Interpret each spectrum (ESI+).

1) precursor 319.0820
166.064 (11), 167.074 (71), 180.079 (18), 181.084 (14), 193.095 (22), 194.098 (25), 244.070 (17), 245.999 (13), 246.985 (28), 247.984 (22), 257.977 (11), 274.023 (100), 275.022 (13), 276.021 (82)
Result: Best structure, with high confidence: Brompheniramine, CN(C)CCC(c1ccc(Br)cc1)c1ccccn1 (C16H19BrN2, [M+H]+). Some main peaks are unassigned, so the spectrum may be mixed. tR 181 s.

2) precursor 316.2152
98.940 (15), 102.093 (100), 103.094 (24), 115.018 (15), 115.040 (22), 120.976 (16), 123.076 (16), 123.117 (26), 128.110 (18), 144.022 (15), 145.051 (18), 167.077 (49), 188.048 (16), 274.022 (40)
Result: Ion formula probably C16H30NO5+. This scan alone may not settle the call. Some main peaks are unassigned, so the spectrum may be mixed. tR 178 s.

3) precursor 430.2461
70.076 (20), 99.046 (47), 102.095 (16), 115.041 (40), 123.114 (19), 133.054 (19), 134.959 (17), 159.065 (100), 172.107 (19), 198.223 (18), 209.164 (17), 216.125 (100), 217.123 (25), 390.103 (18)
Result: Composition C21H36NO8+; not identified further. This scan alone may not settle the call. tR 204 s.

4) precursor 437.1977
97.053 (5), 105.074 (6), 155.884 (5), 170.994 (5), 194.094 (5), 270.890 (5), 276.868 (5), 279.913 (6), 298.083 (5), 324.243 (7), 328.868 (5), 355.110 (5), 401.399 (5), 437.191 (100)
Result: Ion formula probably C24H30NaO6+. Another ion of the same compound would help confirm this. tR 312 s.

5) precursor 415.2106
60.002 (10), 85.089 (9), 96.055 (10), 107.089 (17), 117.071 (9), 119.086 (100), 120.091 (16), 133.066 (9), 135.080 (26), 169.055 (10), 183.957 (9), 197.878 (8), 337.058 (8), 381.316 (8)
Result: Ion C22H32NaO6+, likely [M+Na]+ of C22H32O6; structure open. tR 311 s.
Fragment ions: 135.080 C9H11O+ | 133.066 C9H9O+ | 119.086 C9H11+ | 117.071 C9H9+
Possible structures for C22H32O6 [M+Na]+ (probability): CC(=O)OC1(C)C(OC(=O)C2(C)OC2C)CCC2(C)CC(=O)C(=C(C)C)CC21 (0.45) | none of these (0.55)

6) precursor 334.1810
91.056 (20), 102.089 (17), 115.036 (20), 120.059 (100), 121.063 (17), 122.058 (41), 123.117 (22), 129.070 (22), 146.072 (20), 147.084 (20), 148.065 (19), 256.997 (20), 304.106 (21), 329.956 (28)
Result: Ion formula probably C20H25NNaO2+. Another ion of the same compound would help confirm this. Some main peaks are unassigned, so the spectrum may be mixed. tR 191 s.

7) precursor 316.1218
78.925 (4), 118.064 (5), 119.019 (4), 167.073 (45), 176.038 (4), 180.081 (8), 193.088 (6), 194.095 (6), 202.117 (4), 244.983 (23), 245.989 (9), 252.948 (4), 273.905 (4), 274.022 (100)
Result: Ion formula probably C17H19ClN3O+. This scan alone may not settle the call. Some main peaks are unassigned, so the spectrum may be mixed. tR 204 s.

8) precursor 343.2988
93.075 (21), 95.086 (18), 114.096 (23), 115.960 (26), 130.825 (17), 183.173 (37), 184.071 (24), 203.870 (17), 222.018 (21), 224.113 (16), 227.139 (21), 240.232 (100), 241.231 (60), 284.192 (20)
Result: Ion formula probably C19H39N2O3+. Some main peaks are unassigned, so the spectrum may be mixed. tR 281 s.

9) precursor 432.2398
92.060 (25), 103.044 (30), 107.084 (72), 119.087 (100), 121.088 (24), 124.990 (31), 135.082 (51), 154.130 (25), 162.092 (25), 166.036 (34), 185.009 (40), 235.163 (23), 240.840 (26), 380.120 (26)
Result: Ion formula probably C24H34NO6+. Another ion of the same compound would help confirm this. Some main peaks are unassigned, so the spectrum may be mixed. tR 312 s.

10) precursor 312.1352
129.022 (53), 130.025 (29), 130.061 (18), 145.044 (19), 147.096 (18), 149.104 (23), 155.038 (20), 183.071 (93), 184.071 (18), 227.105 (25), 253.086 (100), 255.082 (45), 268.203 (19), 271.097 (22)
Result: Best structure, with high confidence: 5-(N,N-Hexamethylene)amiloride, N=C(N)NC(=O)c1nc(Cl)c(N2CCCCCC2)nc1N (C12H18ClN7O, [M+H]+). Some main peaks are unassigned, so the spectrum may be mixed. tR 244 s.

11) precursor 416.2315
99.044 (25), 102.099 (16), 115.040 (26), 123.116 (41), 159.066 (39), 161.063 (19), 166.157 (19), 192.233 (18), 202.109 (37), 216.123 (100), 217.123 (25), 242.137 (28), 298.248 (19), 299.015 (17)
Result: Ion C20H34NO8+, likely [M+H]+ of C20H33NO8; structure open. This scan alone may not settle the call. tR 188 s.
Fragment ions: 242.137 C12H20NO4+ | 217.123 C14H17O2+ | 216.123 C10H18NO4+ | 202.109 C9H16NO4+ | 166.157 C11H20N+ | 159.066 C7H11O4+ | 123.116 C9H15+ | 115.040 C5H7O3+ | 99.044 C5H7O2+
Possible structures for C20H33NO8 [M+H]+ (probability): COC(=O)CCC(=O)OCCN1C(C)(C)CC(OC(=O)CCC(=O)O)CC1(C)C (in silico) (0.14) | none of these (0.86)

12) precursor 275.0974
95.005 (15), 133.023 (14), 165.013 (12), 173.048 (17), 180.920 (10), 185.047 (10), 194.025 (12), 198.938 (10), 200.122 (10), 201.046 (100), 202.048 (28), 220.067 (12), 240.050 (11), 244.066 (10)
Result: Tentatively Fosenazide, NNC(=O)CP(=O)(c1ccccc1)c1ccccc1 (C14H15N2O2P, [M+H]+). tR 218 s.
Fragment ions: 185.047 C7H10N2O2P+ (loss of C7H6) | 173.048 C6H10N2O2P+
Possible structures for C14H15N2O2P [M+H]+ (probability): Fosenazide, NNC(=O)CP(=O)(c1ccccc1)c1ccccc1 (0.56) | none of these (0.44)

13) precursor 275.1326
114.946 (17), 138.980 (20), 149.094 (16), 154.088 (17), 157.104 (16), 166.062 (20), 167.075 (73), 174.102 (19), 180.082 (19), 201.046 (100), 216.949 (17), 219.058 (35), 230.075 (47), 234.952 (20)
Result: Tentatively chlorpheniramine, CN(C)CCC(c1ccc(Cl)cc1)c1ccccn1 (C16H19ClN2, [M+H]+). Some main peaks are unassigned, so the spectrum may be mixed. tR 204 s.

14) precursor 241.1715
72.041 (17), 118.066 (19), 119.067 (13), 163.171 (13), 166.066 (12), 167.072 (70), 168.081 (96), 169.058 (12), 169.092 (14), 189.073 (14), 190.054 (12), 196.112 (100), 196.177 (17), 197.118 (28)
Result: Likely pheniramine, CN(C)CCC(c1ccccc1)c1ccccn1 (C16H20N2, [M+H]+). This scan alone may not settle the call. tR 174 s.
Fragment ions: 196.112 C14H14N+ (loss of C2H7N) | 168.081 C12H10N+ (piece *C(c1ccccc1)c1ccccn1) | 118.066 C8H8N+
Possible structures for C16H20N2 [M+H]+ (probability): pheniramine, CN(C)CCC(c1ccccc1)c1ccccn1 (0.90) | none of these (0.10)

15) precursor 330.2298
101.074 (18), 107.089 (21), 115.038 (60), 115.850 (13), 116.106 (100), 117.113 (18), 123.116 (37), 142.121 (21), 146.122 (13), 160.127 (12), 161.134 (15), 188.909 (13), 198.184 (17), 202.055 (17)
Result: Ion C17H32NO5+, likely [M+H]+ of C17H31NO5; structure open. This scan alone may not settle the call. tR 188 s.
Fragment ions: 198.184 C12H24NO+ | 161.134 C12H17+ | 142.121 C8H16NO+ | 123.116 C9H15+ | 116.106 C6H14NO+ | 115.038 C5H7O3+

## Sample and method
Mass spectrometer: maXis
Preparation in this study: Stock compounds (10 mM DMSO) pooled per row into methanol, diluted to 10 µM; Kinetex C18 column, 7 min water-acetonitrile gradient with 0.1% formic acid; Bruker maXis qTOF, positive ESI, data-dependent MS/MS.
Extract: methanol
Dose: 10 µM
Run type: standard
Data set: NIH Pharmacologically Active Library
MassIVE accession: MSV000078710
